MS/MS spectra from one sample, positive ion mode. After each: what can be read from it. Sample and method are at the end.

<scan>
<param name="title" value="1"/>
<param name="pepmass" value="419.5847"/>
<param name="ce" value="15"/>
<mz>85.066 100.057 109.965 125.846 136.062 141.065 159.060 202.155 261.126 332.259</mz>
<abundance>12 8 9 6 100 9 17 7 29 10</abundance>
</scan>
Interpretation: Likely multiply charged ion. Another ion of the same compound would help confirm this. (p = 0.90). Eluted at 334 s.

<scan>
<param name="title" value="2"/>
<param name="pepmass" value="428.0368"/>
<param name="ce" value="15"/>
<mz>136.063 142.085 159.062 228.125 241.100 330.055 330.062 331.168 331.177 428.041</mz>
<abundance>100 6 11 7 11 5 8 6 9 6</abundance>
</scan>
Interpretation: [M+H]+ of C10H15N5O10P2; best candidate, uncertain: Adenosine 3',5'-diphosphate, Nc1ncnc2c1ncn2C1OC(COP(=O)(O)O)C(OP(=O)(O)O)C1O. Likely class: Purine nucleotides. (p = 0.50). Eluted at 335 s.
Fragment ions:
  330.062 = C10H13N5O6P+ loss of H3PO4
Ranked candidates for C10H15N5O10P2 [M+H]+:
  Adenosine 3',5'-diphosphate, Nc1ncnc2c1ncn2C1OC(COP(=O)(O)O)C(OP(=O)(O)O)C1O: 50%
  Adenosine 5'-diphosphate, Nc1ncnc2c1ncn2C1OC(COP(=O)(O)OP(=O)(O)O)C(O)C1O: 8%
  adenosine-2'-5'-diphosphate, Nc1ncnc2c1ncn2C1OC(COP(=O)(O)O)C(O)C1OP(=O)(O)O: 5%
  Nc1ncnc2c1ncn2C1OC(COP(=O)(O)O)C(O)(P(=O)(O)O)C1O: 3%
  none of these: 34%

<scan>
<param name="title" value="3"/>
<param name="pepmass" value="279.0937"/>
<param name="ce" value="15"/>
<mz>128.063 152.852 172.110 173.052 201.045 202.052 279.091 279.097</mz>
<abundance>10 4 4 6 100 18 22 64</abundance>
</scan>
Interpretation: [M+H]+ of C18H15OP, probably Triphenylphosphine oxide, O=P(c1ccccc1)(c1ccccc1)c1ccccc1. Likely class: Benzene and substituted derivatives. (p = 0.71). Eluted at 38 s.
Fragment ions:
  279.091 = C18H16OP+ precursor
  201.045 = C12H10OP+ from *P(=O)(c1ccccc1)c1ccccc1
Ranked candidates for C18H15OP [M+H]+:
  Triphenylphosphine oxide, O=P(c1ccccc1)(c1ccccc1)c1ccccc1: 71%
  none of these: 29%

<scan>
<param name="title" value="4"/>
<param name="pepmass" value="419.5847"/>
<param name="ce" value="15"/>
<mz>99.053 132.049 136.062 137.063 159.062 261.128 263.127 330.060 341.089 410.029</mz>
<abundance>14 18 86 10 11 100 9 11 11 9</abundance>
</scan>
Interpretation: Likely multiply charged ion. Another ion of the same compound would help confirm this. (p = 0.90). Eluted at 334 s.

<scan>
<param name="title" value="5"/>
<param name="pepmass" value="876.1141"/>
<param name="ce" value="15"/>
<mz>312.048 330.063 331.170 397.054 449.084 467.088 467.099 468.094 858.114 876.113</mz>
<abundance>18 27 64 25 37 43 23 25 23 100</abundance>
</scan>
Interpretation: C25H42KN7O17P3S+; most likely C25H42N7O17P3S as [M+K]+. No structure assigned. Likely class: Fatty Acyls. Another ion of the same compound would help confirm this. (p = 0.88). Eluted at 341 s.
Fragment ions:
  876.113 = C25H42KN7O17P3S+ precursor
  858.114 = C25H40KN7O16P3S+ loss of H2O

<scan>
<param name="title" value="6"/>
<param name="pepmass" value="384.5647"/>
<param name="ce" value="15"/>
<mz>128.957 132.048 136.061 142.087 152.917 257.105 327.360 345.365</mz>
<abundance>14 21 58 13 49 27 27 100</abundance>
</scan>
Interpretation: Likely multiply charged ion. Another ion of the same compound would help confirm this. (p = 0.90). Eluted at 334 s.

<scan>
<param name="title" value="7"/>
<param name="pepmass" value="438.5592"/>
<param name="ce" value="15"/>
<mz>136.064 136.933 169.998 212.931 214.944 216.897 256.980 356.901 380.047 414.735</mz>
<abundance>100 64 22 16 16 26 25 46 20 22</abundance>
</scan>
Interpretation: Likely multiply charged ion. Another ion of the same compound would help confirm this. (p = 0.90). Eluted at 336 s.

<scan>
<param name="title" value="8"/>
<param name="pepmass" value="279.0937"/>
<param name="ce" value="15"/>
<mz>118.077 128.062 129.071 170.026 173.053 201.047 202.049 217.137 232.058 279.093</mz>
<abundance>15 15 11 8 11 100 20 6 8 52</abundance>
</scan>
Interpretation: [M+H]+ of C18H15OP, probably Triphenylphosphine oxide, O=P(c1ccccc1)(c1ccccc1)c1ccccc1. Likely class: Benzene and substituted derivatives. This scan alone may not settle the call. (p = 0.88). Eluted at 366 s.
Fragment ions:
  279.093 = C18H16OP+ precursor
  201.047 = C12H10OP+ from *P(=O)(c1ccccc1)c1ccccc1
Ranked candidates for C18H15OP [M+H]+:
  Triphenylphosphine oxide, O=P(c1ccccc1)(c1ccccc1)c1ccccc1: 88%
  none of these: 12%

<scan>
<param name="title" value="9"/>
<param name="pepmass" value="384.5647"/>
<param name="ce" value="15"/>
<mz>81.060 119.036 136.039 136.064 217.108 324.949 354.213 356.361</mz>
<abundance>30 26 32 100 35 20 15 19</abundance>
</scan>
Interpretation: Likely multiply charged ion. Another ion of the same compound would help confirm this. (p = 0.90). Eluted at 334 s.

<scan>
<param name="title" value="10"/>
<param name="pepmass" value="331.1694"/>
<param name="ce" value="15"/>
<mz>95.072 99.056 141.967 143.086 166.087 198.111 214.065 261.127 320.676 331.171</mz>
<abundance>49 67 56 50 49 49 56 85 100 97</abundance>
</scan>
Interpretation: Unknown. Eluted at 338 s.

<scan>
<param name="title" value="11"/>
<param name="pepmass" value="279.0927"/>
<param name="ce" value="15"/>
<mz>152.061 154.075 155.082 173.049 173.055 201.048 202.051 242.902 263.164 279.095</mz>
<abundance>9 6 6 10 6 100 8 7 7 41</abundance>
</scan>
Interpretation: [M+H]+ of C18H15OP, probably Triphenylphosphine oxide, O=P(c1ccccc1)(c1ccccc1)c1ccccc1. Likely class: Benzene and substituted derivatives. (p = 0.70). Eluted at 154 s.
Fragment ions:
  279.095 = C18H16OP+ precursor
  201.048 = C12H10OP+ from *P(=O)(c1ccccc1)c1ccccc1
Ranked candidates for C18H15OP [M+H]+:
  Triphenylphosphine oxide, O=P(c1ccccc1)(c1ccccc1)c1ccccc1: 70%
  none of these: 30%

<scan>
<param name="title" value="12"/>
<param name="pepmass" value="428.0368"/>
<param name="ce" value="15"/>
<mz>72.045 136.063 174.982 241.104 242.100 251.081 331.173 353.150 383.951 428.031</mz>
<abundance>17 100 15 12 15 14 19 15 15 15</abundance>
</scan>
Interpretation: Ion formula C10H16N5O10P2+; adduct and structure open. This scan alone may not settle the call. (p = 0.95). Eluted at 335 s.
Fragment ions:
  428.031 = C10H16N5O10P2+ precursor
  251.081 = C8H16N2O5P+
  72.045 = C3H6NO+

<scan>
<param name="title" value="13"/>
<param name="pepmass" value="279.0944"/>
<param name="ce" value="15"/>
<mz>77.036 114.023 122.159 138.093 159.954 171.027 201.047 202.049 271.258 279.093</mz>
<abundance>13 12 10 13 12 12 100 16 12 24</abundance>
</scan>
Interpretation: [M+H]+ of C18H15OP, probably Triphenylphosphine oxide, O=P(c1ccccc1)(c1ccccc1)c1ccccc1. Likely class: Benzene and substituted derivatives. (p = 0.87). Eluted at 400 s.
Fragment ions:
  279.093 = C18H16OP+ precursor
  201.047 = C12H10OP+ from *P(=O)(c1ccccc1)c1ccccc1
Ranked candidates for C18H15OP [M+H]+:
  Triphenylphosphine oxide, O=P(c1ccccc1)(c1ccccc1)c1ccccc1: 87%
  none of these: 13%

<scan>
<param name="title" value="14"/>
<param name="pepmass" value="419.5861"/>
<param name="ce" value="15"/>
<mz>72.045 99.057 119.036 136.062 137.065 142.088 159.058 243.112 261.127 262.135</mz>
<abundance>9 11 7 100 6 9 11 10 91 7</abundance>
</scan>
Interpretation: Unassigned. Eluted at 355 s.

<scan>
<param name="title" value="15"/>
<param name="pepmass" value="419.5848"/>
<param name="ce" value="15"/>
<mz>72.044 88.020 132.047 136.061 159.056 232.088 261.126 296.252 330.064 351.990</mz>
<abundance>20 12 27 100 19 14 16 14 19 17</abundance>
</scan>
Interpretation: No confident match or formula. Eluted at 365 s.

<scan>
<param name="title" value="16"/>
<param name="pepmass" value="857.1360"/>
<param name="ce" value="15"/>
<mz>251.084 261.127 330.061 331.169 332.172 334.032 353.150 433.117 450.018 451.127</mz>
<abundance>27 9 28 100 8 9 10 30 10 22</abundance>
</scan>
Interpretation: Likely multiply charged ion. Another ion of the same compound would help confirm this. (p = 0.90). Eluted at 341 s.

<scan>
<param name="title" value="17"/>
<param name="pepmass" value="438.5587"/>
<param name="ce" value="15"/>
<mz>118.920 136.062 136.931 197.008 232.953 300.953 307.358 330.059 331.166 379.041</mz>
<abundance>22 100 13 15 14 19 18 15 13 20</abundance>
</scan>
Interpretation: Likely multiply charged ion. Another ion of the same compound would help confirm this. (p = 0.90). Eluted at 347 s.

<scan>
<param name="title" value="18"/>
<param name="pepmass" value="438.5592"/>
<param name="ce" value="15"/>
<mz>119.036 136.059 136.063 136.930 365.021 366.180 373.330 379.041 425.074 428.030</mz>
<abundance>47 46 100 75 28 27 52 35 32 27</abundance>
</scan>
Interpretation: Likely multiply charged ion. Another ion of the same compound would help confirm this. (p = 0.90). Eluted at 336 s.

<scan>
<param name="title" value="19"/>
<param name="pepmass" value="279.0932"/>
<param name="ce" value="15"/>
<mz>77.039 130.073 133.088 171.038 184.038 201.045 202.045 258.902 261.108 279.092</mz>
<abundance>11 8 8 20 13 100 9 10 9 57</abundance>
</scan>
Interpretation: [M+H]+ of C18H15OP; best candidate, uncertain: Triphenylphosphine oxide, O=P(c1ccccc1)(c1ccccc1)c1ccccc1. Likely class: Benzene and substituted derivatives. This scan alone may not settle the call. (p = 0.58). Eluted at 8 s.
Fragment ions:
  279.092 = C18H16OP+ precursor
  201.045 = C12H10OP+ loss of C6H6
Ranked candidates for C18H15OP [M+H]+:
  Triphenylphosphine oxide, O=P(c1ccccc1)(c1ccccc1)c1ccccc1: 58%
  none of these: 42%

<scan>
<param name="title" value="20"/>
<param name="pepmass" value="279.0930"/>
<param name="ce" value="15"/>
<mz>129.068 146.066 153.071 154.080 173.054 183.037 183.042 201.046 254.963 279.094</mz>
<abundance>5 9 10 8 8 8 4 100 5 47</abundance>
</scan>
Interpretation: [M+H]+ of C18H15OP, probably Triphenylphosphine oxide, O=P(c1ccccc1)(c1ccccc1)c1ccccc1. Likely class: Benzene and substituted derivatives. (p = 0.84). Eluted at 311 s.
Fragment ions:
  279.094 = C18H16OP+ precursor
  201.046 = C12H10OP+ from *P(=O)(c1ccccc1)c1ccccc1
Ranked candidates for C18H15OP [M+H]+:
  Triphenylphosphine oxide, O=P(c1ccccc1)(c1ccccc1)c1ccccc1: 84%
  none of these: 16%

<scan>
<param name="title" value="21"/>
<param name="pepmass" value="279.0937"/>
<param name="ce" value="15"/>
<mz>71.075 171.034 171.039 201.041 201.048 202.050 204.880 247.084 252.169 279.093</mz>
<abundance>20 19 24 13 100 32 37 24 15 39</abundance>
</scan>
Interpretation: Ion formula C18H16OP+; adduct and structure open. This scan alone may not settle the call. Some main peaks are unassigned, so the spectrum may be mixed. Eluted at 421 s.

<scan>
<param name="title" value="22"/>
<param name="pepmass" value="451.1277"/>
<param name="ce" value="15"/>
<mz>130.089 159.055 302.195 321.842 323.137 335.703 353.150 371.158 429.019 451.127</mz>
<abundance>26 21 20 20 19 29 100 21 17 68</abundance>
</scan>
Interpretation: Losses from the precursor: HPO3 to 371.158, H3PO4 to 353.150. Eluted at 343 s.

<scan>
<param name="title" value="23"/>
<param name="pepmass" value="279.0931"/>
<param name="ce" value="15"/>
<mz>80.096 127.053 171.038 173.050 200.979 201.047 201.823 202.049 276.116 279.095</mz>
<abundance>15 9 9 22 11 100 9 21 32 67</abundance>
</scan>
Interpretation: [M+H]+ of C18H15OP; best candidate, uncertain: Triphenylphosphine oxide, O=P(c1ccccc1)(c1ccccc1)c1ccccc1. Likely class: Benzene and substituted derivatives. This scan alone may not settle the call. (p = 0.58). Eluted at 354 s.
Fragment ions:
  279.095 = C18H16OP+ precursor
  201.047 = C12H10OP+ loss of C6H6
Ranked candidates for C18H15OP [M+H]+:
  Triphenylphosphine oxide, O=P(c1ccccc1)(c1ccccc1)c1ccccc1: 58%
  none of these: 42%

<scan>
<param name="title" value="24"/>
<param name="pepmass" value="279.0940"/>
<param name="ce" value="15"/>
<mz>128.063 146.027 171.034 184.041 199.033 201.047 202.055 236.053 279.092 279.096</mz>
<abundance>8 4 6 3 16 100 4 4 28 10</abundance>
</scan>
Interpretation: [M+H]+ of C18H15OP; best candidate, uncertain: Triphenylphosphine oxide, O=P(c1ccccc1)(c1ccccc1)c1ccccc1. Likely class: Benzene and substituted derivatives. This scan alone may not settle the call. (p = 0.67). Eluted at 411 s.
Fragment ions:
  279.092 = C18H16OP+ precursor
  201.047 = C12H10OP+ loss of C6H6
Ranked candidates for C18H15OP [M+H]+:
  Triphenylphosphine oxide, O=P(c1ccccc1)(c1ccccc1)c1ccccc1: 67%
  none of these: 33%

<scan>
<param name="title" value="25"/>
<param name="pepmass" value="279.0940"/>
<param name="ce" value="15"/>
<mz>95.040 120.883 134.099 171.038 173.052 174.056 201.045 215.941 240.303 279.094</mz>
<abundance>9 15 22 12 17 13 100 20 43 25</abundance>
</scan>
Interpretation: [M+H]+ of C18H15OP, probably Triphenylphosphine oxide, O=P(c1ccccc1)(c1ccccc1)c1ccccc1. Eluted at 411 s.

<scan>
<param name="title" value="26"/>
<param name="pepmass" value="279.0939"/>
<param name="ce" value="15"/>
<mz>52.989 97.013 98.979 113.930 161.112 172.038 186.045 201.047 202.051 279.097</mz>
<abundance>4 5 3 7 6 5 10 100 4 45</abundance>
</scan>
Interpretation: [M+H]+ of C18H15OP; best candidate, uncertain: Triphenylphosphine oxide, O=P(c1ccccc1)(c1ccccc1)c1ccccc1. Likely class: Benzene and substituted derivatives. (p = 0.56). Eluted at 389 s.
Fragment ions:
  201.047 = C12H10OP+ loss of C6H6
Ranked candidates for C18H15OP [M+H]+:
  Triphenylphosphine oxide, O=P(c1ccccc1)(c1ccccc1)c1ccccc1: 56%
  4-diphenylphosphanylphenol, Oc1ccc(P(c2ccccc2)c2ccccc2)cc1: 4%
  none of these: 40%

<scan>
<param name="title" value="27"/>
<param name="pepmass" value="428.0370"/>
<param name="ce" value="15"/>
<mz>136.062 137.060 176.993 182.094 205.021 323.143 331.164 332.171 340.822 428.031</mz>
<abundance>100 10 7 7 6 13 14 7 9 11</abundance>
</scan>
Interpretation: Tentatively Adenosine 3',5'-diphosphate, Nc1ncnc2c1ncn2C1OC(COP(=O)(O)O)C(OP(=O)(O)O)C1O or a related isomer (C10H15N5O10P2, [M+H]+). Likely class: Purine nucleotides. (p = 0.63). Eluted at 356 s.
Fragment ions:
  428.031 = C10H16N5O10P2+ precursor
  176.993 = C5H6O5P+
Ranked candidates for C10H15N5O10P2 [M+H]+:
  Adenosine 5'-diphosphate, Nc1ncnc2c1ncn2C1OC(COP(=O)(O)OP(=O)(O)O)C(O)C1O: 21%
  adenosine-2'-5'-diphosphate, Nc1ncnc2c1ncn2C1OC(COP(=O)(O)O)C(O)C1OP(=O)(O)O: 5%
  Adenosine 3',5'-diphosphate, Nc1ncnc2c1ncn2C1OC(COP(=O)(O)O)C(OP(=O)(O)O)C1O: 4%
  none of these: 70%

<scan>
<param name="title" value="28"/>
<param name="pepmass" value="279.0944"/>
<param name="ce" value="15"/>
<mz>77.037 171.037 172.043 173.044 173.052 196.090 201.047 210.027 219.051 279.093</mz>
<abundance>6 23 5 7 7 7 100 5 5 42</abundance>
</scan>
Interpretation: [M+H]+ of C18H15OP; best candidate, uncertain: Triphenylphosphine oxide, O=P(c1ccccc1)(c1ccccc1)c1ccccc1. Likely class: Benzene and substituted derivatives. (p = 0.68). Eluted at 400 s.
Fragment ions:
  279.093 = C18H16OP+ precursor
  201.047 = C12H10OP+ loss of C6H6
Ranked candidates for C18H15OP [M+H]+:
  Triphenylphosphine oxide, O=P(c1ccccc1)(c1ccccc1)c1ccccc1: 68%
  none of these: 32%

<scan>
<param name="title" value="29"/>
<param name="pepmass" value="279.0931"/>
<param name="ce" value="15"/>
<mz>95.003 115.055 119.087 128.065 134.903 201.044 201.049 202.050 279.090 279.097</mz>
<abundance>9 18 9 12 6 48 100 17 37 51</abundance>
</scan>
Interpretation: Ion formula C18H16OP+; adduct and structure open. This scan alone may not settle the call. Eluted at 239 s.

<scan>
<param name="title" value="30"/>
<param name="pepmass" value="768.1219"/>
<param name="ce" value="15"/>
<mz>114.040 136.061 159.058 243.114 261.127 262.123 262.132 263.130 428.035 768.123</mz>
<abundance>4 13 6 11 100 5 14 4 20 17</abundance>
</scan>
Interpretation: C21H37N7O16P3S+; most likely C21H36N7O16P3S as [M+H]+. No structure assigned. Likely class: Purine nucleotides. (p = 0.95). Eluted at 347 s.
Ranked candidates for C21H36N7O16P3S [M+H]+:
  Coenzyme a, CC(C)(COP(=O)(O)OP(=O)(O)OCC1OC(n2cnc3c(N)ncnc32)C(O)C1OP(=O)(O)O)C(O)C(=O)NCCC(=O)NCCS: 30%
  none of these: 70%

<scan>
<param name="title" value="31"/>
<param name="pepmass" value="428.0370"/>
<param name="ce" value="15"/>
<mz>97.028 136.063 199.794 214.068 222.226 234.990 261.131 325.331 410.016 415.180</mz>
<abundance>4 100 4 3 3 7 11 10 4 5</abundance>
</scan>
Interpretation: Tentatively Adenosine 5'-diphosphate, Nc1ncnc2c1ncn2C1OC(COP(=O)(O)OP(=O)(O)O)C(O)C1O or a related isomer (C10H15N5O10P2, [M+H]+). (p = 0.58). Eluted at 355 s.
Fragment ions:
  97.028 = C5H5O2+
Ranked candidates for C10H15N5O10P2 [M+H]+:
  adenosine-2'-5'-diphosphate, Nc1ncnc2c1ncn2C1OC(COP(=O)(O)O)C(O)C1OP(=O)(O)O: 26%
  Adenosine 5'-diphosphate, Nc1ncnc2c1ncn2C1OC(COP(=O)(O)OP(=O)(O)O)C(O)C1O: 16%
  Adenosine 3',5'-diphosphate, Nc1ncnc2c1ncn2C1OC(COP(=O)(O)O)C(OP(=O)(O)O)C1O: 9%
  Nc1ncnc2c1ncn2C1OC(CO)C(OP(=O)(O)OP(=O)(O)O)C1O: 4%
  Nc1ncnc2c1ncn2C1OC(CO)C(O)C1OP(=O)(O)OP(=O)(O)O: 4%
  none of these: 41%

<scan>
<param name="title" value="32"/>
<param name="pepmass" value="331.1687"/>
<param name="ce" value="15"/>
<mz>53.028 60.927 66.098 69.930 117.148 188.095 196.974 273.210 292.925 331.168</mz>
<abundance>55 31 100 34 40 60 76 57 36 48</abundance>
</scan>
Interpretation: Unknown. Eluted at 349 s.

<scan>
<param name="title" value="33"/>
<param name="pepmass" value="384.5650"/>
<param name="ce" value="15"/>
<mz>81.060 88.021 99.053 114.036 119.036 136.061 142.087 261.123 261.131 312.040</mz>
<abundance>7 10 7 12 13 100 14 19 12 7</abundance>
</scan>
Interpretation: Likely multiply charged ion. Another ion of the same compound would help confirm this. (p = 0.90). Eluted at 346 s.

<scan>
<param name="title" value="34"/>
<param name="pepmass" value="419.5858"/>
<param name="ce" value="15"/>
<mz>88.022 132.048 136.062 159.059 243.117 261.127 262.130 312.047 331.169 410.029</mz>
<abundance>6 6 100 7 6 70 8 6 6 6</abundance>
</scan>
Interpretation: Likely multiply charged ion. Another ion of the same compound would help confirm this. (p = 0.90). Eluted at 346 s.

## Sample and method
Mass spectrometer: Waters SYNAPT G2-S
